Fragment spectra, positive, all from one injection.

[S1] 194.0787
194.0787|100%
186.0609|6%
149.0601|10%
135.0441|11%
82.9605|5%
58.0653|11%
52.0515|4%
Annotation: The ion is C8H13NNaO3+. This ion alone may not settle the call. tR 9.3 min.

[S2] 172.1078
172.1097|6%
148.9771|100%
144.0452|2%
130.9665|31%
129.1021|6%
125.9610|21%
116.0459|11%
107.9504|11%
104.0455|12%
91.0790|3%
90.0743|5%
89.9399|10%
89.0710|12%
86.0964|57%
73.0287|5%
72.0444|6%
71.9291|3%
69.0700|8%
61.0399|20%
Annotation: Precursor loses C4H8 to 116.0459, C5H8 to 104.0455. By mass alone: 129.1021 C6H13N2O+, 89.0710 C3H9N2O+, 86.0964 C5H12N+, 73.0287 C3H5O2+, 72.0444 C3H6NO+, 69.0700 C5H9+. Possible markers: 86.0964 (leucine or isoleucine immonium). tR 8.8 min.

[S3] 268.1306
268.1293|18% = C12H23KNO3+ (precursor)
250.1199|4%
222.1245|5% = C11H21KNO+ loss of CH2O2
209.0788|6%
166.0872|3%
165.0321|6% = C7H10KO2+ loss of C5H13NO
156.0768|6%
136.0612|3%
132.1023|7% = C6H14NO2+ loss of C6H9KO
120.0803|12% = C8H10N+ loss of C4H13KO3
110.0711|3%
104.1071|8% = C5H14NO+ loss of C7H9KO2
86.0964|100% = C5H12N+ loss of C7H11KO3
73.0285|5% = C3H5O2+ loss of C9H18KNO
Annotation: Best ion formula, uncertain: C12H23KNO3+. This ion alone may not settle the call. Confidence 0.60. tR 8.8 min.

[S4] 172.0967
172.0967|6% = C8H14NO3+ (precursor)
154.0865|2%
148.9772|48%
130.9665|16%
126.0913|100% = C7H12NO+ loss of CH2O2
125.9609|12%
107.9503|8%
89.9400|4%
89.0710|4%
72.0444|3%
Annotation: Likely formula C8H13NO3 ([M+H]+, ion C8H14NO3+). A better scan would help confirm this. Confidence 0.90. tR 9.3 min.

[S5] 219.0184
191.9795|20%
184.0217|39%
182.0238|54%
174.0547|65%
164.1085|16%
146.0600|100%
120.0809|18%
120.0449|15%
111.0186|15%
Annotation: By mass alone: 111.0186 C4H3N2O2+. tR 9.3 min.

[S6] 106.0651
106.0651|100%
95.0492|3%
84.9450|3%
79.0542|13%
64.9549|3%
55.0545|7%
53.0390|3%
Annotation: The ion is C7H8N+. tR 9.0 min.

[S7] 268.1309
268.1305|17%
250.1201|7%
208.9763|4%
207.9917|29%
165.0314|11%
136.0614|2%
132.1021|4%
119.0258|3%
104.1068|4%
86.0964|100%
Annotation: Formula candidates: C10H23NO5P+ (score 0.62, explains 57%); C11H23ClNO4+ (score 0.11, explains 57%). Top candidate: [M+H]+ of C10H22NO5P. If C10H23NO5P+: fragments: 250.1201 C10H21NO4P+, 165.0314 C5H10O4P+, 104.1068 C5H14NO+, 86.0964 C5H12N+. tR 9.2 min.

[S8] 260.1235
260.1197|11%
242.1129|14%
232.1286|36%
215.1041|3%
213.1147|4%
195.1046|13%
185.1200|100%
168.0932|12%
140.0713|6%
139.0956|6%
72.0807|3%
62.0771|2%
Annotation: Precursor loses H2O to 242.1129, CO to 232.1286. tR 9.1 min.

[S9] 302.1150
302.1151|100% = C14H21ClNO4+ (precursor)
284.1046|4% = C14H19ClNO3+ loss of H2O
266.1383|21% = C14H20NO4+ loss of HCl
243.0411|2% = C11H12ClO4+ loss of C3H9N
225.0318|4% = C11H10ClO3+ loss of C3H11NO
207.0650|1%
189.0543|3%
163.8512|1%
163.0752|2% = C10H11O2+ loss of C4H10ClNO2
135.0435|1%
120.0806|3% = C8H10N+ loss of C6H11ClO4
105.0336|1%
104.1069|28% = C5H14NO+ loss of C9H7ClO3
92.0829|1%
91.9458|1%
91.0541|2% = C7H7+
89.0233|2% = C3H5O3+
86.0964|1%
73.0284|30% = C3H5O2+
60.0810|6% = C3H10N+
59.0734|2%
Annotation: Likely formula C14H20ClNO4 ([M+H]+, ion C14H21ClNO4+). Confidence 0.74. tR 9.2 min.

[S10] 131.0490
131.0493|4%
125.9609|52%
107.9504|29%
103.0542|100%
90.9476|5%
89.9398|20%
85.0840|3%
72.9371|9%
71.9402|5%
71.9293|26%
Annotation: The ion is C9H7O+. tR 8.7 min.

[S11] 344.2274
327.2011|41% = C14H31O8+ loss of NH3
239.1471|9%
190.0180|8%
185.0405|8%
182.0787|100%
177.1123|24% = C8H17O4+ (*CCOCCOCCOCCO)
154.8275|9%
141.9730|9%
133.0859|64% = C6H13O3+ (*CCOCCOCCO)
112.1057|8%
106.9515|7%
89.0596|75% = C4H9O2+ (*CCOCCO)
53.9483|6%
Annotation: Likely heptaethylene glycol, OCCOCCOCCOCCOCCOCCOCCO (C14H30O8, [M+NH4]+). Likely class: Organooxygen compounds. Confidence 0.88. tR 8.8 min.
Ranked candidates for C14H30O8 [M+NH4]+: heptaethylene glycol, OCCOCCOCCOCCOCCOCCOCCO: 0.88; other: 0.12

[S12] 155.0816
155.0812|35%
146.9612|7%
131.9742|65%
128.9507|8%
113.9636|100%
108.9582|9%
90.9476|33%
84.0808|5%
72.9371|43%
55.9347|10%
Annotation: Likely inorganic or metal-containing ion. Confidence 0.80. tR 8.9 min.

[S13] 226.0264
226.0265|19% = C10H9ClNO3+ (precursor)
207.0297|6%
198.0316|46% = C9H9ClNO2+ loss of CO
181.0049|27% = C9H6ClO2+ loss of CH3NO
180.0210|55% = C9H7ClNO+ loss of CH2O2
170.0364|44% = C8H9ClNO+ loss of C2O2
155.0259|56% = C8H8ClO+ loss of C2HNO2
153.0109|7% = C8H6ClO+ loss of C2H3NO2
114.0662|100%
92.0818|6%
92.0769|6%
90.0081|4%
85.0647|14%
63.9898|4%
57.0702|15%
Annotation: The ion is C10H9ClNO3+. Confidence 0.95. tR 9.6 min.

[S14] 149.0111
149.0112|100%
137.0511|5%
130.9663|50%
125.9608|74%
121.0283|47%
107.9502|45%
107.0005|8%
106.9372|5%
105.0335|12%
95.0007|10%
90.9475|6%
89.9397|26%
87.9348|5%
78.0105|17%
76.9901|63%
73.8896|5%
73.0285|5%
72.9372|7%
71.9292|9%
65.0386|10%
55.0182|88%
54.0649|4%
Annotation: By mass alone: 73.0285 C3H5O2+, 55.0182 C3H3O+. tR 9.0 min.

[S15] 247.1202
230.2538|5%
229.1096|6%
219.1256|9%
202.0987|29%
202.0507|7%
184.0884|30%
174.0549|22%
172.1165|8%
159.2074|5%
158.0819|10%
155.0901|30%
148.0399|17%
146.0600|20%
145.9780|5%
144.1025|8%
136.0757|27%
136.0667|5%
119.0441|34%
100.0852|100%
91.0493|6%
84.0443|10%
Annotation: Precursor loses CH3NO to 202.0987. By mass alone: 136.0757 C8H10NO+, 84.0443 C4H6NO+. Possible markers: 136.0757 (tyrosine immonium). tR 9.3 min.

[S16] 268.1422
268.1422|66% = C14H19N3NaO+ (precursor)
250.1208|6%
165.0314|12% = C10H6NaO+ loss of C4H13N3
132.1019|9%
119.0261|3%
104.1073|4% = C5H14NO+ loss of C9H5N2Na
86.0964|100% = C5H12N+ loss of C9H7N2NaO
73.0285|3%
Annotation: Tentatively Oxolamine, CCN(CC)CCc1nc(-c2ccccc2)no1 (C14H19N3O, [M+Na]+). Confidence 0.64. tR 9.1 min.
Ranked candidates for C14H19N3O [M+Na]+: Oxolamine, CCN(CC)CCc1nc(-c2ccccc2)no1: 0.64; other: 0.36

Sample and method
Source: Homo sapiens
This injection: material: serum; method: LC-MS/MS positive, data-dependent MS2 setting IE1
Data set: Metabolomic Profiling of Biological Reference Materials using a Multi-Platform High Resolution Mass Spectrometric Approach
